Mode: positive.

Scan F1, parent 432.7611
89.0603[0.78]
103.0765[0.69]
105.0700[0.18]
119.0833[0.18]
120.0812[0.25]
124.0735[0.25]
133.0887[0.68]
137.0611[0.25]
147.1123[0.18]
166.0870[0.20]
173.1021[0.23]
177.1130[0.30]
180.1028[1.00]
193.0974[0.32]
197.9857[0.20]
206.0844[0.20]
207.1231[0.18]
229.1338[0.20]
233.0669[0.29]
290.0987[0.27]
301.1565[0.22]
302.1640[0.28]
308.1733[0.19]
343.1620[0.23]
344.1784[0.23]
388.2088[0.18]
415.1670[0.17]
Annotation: Small ions: 147.1123 C6H15N2O2+, 120.0812 C8H10N+, 105.0700 C8H9+, 103.0765 C5H11O2+, 89.0603 C4H9O2+. Commonly read as 120.0812 (phenylalanine immonium), 89.0603 (polyethylene glycol unit), though other structures fit. It comes off at 238 s.

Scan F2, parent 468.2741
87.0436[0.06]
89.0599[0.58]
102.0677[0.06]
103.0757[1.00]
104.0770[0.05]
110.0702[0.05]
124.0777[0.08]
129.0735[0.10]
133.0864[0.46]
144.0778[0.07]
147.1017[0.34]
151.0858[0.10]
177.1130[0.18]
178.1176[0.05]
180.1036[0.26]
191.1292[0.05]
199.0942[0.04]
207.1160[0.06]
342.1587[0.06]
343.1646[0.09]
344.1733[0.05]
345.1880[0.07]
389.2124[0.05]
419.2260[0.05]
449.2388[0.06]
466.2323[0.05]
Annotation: Small ions: 133.0864 C6H13O3+, 103.0757 C5H11O2+, 89.0599 C4H9O2+, 87.0436 C4H7O2+. Commonly read as 133.0864 (polyethylene glycol unit), 89.0599 (polyethylene glycol unit), though other structures fit. It comes off at 242 s.

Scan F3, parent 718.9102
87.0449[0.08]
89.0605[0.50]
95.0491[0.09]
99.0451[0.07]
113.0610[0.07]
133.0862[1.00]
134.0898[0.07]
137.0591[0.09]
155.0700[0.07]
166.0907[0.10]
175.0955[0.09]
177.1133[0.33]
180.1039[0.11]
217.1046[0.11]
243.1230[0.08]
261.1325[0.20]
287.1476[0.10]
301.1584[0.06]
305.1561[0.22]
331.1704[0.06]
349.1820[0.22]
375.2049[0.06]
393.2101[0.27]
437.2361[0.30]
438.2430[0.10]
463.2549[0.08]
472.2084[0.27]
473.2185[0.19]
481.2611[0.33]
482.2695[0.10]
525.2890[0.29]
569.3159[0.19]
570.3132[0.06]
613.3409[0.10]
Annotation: Small ions: 99.0451 C5H7O2+, 89.0605 C4H9O2+, 87.0449 C4H7O2+. Commonly read as 89.0605 (polyethylene glycol unit), though other structures fit. It comes off at 239 s.

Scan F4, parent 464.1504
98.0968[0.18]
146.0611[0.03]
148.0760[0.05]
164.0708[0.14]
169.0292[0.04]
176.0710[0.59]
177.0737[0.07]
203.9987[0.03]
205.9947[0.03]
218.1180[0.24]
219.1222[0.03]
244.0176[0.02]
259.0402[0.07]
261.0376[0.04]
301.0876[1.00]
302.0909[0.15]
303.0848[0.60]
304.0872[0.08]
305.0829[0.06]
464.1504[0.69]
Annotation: [M+H]+ of C23H27Cl2N3O3; best candidate, uncertain: O=C1CCc2ccc(OCCCCN3CCN(c4ccc(O)c(Cl)c4Cl)CC3)cc2N1. Likely class: Diazinanes. Estimated probability 0.59. It comes off at 250 s.
Ranked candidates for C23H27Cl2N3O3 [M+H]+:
  59% O=C1CCc2ccc(OCCCCN3CCN(c4ccc(O)c(Cl)c4Cl)CC3)cc2N1
  6% O=C1CCc2ccc(OCCCCN3CC[N+]([O-])(c4cccc(Cl)c4Cl)CC3)cc2N1
  5% O=C1CCc2ccc(OCCCC[N+]3([O-])CCN(c4cccc(Cl)c4Cl)CC3)cc2N1
  30% not listed
Peak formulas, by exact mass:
  464.1504 C23H28Cl2N3O3+ (precursor)
  305.0829 C13H19Cl2N2O2+
  301.0876 C14H19Cl2N2O+
  259.0402 C11H13Cl2N2O+
  218.1180 C13H16NO2+
  176.0710 C10H10NO2+
  164.0708 C9H10NO2+
  148.0760 C9H10NO+
  98.0968 C6H12N+

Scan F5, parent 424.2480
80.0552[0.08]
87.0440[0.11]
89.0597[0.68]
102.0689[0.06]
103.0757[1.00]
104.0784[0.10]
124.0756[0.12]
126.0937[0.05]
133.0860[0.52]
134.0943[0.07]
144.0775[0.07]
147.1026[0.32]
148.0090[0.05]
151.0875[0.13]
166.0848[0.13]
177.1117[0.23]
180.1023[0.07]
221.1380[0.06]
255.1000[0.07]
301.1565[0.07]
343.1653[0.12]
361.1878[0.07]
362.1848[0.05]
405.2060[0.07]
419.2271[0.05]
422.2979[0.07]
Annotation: Candidate ion formulas, none certain: C18H38N3O6S+, score 0.08. Small ions: 147.1026 C7H15O3+, 103.0757 C5H11O2+, 89.0597 C4H9O2+, 87.0440 C4H7O2+. Commonly read as 89.0597 (polyethylene glycol unit), though other structures fit. It comes off at 237 s.

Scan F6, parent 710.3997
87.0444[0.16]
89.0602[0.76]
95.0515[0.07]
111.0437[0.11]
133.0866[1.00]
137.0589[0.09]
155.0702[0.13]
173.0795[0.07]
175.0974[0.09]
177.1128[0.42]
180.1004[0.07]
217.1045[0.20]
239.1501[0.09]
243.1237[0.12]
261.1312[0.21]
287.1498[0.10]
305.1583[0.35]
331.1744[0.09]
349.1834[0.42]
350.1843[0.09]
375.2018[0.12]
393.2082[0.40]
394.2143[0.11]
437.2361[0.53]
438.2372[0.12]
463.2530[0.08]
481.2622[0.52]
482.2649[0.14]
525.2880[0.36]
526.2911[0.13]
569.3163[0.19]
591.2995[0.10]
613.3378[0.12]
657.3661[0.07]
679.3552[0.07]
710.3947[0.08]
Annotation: Small ions: 133.0866 C6H13O3+, 89.0602 C4H9O2+, 87.0444 C4H7O2+. Commonly read as 133.0866 (polyethylene glycol unit), 89.0602 (polyethylene glycol unit), though other structures fit. It comes off at 239 s.

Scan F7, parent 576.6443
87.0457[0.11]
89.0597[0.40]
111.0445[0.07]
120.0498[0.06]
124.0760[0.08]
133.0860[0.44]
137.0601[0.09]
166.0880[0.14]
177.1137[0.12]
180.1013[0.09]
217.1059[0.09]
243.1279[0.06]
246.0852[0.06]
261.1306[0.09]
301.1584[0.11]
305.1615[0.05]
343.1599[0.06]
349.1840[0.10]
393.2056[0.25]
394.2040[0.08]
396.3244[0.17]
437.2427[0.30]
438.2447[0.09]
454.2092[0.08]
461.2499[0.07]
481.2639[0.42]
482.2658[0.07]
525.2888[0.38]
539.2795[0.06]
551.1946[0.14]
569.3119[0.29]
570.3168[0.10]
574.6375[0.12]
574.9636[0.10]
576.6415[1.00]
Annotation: Small ions: 111.0445 C6H7O2+, 89.0597 C4H9O2+. Commonly read as 89.0597 (polyethylene glycol unit), though other structures fit. It comes off at 251 s.

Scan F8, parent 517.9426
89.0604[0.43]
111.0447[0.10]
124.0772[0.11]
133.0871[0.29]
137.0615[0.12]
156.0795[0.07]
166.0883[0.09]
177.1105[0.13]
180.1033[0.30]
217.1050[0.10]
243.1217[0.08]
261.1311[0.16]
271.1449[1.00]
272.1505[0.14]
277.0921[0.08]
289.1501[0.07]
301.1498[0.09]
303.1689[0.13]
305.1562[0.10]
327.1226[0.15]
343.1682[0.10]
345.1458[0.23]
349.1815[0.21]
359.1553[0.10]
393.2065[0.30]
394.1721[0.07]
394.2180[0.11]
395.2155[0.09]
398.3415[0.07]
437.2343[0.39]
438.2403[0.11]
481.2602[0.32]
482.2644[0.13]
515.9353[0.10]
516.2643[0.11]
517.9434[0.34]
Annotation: Small ions: 133.0871 C6H13O3+, 111.0447 C6H7O2+, 89.0604 C4H9O2+. Commonly read as 133.0871 (polyethylene glycol unit), 89.0604 (polyethylene glycol unit), though other structures fit. It comes off at 244 s.

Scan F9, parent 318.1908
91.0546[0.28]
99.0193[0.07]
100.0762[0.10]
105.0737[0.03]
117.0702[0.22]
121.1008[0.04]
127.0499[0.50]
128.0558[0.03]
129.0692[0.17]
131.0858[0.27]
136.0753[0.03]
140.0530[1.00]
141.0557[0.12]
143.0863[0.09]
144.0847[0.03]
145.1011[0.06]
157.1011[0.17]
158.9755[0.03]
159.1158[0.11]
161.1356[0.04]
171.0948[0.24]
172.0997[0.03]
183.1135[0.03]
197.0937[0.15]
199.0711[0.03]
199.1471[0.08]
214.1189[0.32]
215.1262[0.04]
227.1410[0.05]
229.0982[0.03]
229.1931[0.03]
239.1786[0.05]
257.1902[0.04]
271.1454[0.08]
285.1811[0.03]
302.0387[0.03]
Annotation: Small ions: 143.0863 C11H11+, 131.0858 C10H11+, 127.0499 C5H7N2O2+, 117.0702 C9H9+, 100.0762 C5H10NO+, 99.0193 C3H3N2O2+, 91.0546 C7H7+. Commonly read as 91.0546 (benzyl or tropylium), though other structures fit. It comes off at 250 s.

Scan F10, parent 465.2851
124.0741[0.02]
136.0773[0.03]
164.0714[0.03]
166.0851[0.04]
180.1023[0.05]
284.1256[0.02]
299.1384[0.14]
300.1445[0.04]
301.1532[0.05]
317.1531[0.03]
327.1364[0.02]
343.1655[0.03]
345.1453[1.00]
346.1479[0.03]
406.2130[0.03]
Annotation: Ion formula probably C26H41O7+. This scan alone may not settle the call. Much of the strong signal is not assigned to this ion. It comes off at 254 s.

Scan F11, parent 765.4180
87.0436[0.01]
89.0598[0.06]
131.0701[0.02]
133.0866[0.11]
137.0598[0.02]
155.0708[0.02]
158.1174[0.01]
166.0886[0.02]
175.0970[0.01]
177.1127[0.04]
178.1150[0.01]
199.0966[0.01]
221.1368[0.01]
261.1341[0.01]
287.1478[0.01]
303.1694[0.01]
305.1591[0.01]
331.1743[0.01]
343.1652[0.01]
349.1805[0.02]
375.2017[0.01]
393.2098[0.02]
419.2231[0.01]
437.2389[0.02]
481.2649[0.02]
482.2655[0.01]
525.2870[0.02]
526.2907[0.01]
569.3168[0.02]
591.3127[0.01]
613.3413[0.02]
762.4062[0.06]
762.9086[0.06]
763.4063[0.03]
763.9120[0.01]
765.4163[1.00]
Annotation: Small ions: 155.0708 C8H11O3+, 133.0866 C6H13O3+, 89.0598 C4H9O2+, 87.0436 C4H7O2+. Commonly read as 133.0866 (polyethylene glycol unit), 89.0598 (polyethylene glycol unit), though other structures fit. It comes off at 244 s.

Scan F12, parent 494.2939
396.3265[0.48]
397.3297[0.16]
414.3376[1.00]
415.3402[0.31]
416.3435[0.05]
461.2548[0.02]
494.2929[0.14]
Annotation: C27H44NO5S+; most likely C27H43NO5S as [M+H]+. No structure assigned. Estimated probability 0.81. It comes off at 252 s.
Peak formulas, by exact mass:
  494.2929 C27H44NO5S+ (precursor)
  414.3376 C27H44NO2+ loss of SO3
  396.3265 C27H42NO+ loss of H2O4S

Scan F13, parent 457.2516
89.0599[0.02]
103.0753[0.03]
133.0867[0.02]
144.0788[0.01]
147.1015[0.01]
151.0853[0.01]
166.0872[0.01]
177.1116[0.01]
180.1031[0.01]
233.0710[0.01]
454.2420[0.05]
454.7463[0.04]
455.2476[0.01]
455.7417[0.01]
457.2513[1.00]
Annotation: Small ions: 133.0867 C6H13O3+, 89.0599 C4H9O2+. Commonly read as 133.0867 (polyethylene glycol unit), 89.0599 (polyethylene glycol unit), though other structures fit. It comes off at 239 s.

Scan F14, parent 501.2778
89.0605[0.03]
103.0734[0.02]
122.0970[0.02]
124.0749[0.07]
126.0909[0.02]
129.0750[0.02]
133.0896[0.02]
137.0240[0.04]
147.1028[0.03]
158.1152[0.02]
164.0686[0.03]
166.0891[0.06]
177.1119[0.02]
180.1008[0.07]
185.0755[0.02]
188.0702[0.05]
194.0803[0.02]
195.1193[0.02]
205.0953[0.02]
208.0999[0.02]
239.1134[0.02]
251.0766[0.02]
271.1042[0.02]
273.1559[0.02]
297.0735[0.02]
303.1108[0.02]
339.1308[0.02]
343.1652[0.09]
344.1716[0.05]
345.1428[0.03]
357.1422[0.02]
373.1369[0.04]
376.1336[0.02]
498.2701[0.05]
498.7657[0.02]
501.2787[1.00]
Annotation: Small ions: 147.1028 C7H15O3+, 122.0970 C8H12N+, 89.0605 C4H9O2+. Commonly read as 89.0605 (polyethylene glycol unit), though other structures fit. It comes off at 246 s.

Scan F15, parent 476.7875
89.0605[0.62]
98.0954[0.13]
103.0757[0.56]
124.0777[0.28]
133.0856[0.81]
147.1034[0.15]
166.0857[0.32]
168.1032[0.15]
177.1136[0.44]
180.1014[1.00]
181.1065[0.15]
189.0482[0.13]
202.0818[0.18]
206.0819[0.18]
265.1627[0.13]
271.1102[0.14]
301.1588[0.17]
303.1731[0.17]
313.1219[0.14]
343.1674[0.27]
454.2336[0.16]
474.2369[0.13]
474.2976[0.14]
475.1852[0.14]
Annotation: Small ions: 168.1032 C9H14NO2+, 103.0757 C5H11O2+, 89.0605 C4H9O2+. Commonly read as 89.0605 (polyethylene glycol unit), though other structures fit. It comes off at 243 s.

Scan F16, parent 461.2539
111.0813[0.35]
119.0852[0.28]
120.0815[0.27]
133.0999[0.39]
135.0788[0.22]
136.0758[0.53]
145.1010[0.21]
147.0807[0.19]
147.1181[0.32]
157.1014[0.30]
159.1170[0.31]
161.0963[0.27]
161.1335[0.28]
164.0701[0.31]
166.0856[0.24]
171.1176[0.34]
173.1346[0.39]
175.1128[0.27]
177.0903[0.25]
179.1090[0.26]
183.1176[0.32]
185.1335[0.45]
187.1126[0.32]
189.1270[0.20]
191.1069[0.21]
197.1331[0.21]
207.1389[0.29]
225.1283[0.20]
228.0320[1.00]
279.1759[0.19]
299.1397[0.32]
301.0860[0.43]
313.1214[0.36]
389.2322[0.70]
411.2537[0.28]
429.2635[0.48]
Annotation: Small ions: 171.1176 C13H15+, 161.1335 C12H17+, 159.1170 C12H15+, 157.1014 C12H13+, 145.1010 C11H13+, 120.0815 C8H10N+, 119.0852 C9H11+, 111.0813 C7H11O+. Commonly read as 120.0815 (phenylalanine immonium), though other structures fit. It comes off at 252 s.

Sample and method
Sample origin: Homo sapiens
Acquired on: maXis
Preparation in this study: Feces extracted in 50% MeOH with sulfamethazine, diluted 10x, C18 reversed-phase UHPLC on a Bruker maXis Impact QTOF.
Treatment: no buffer
Extract: 50% methanol
Clinical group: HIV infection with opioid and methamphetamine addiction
Method: C18 RP-UHPLC, Bruker maXis Impact
Material: feces
Project: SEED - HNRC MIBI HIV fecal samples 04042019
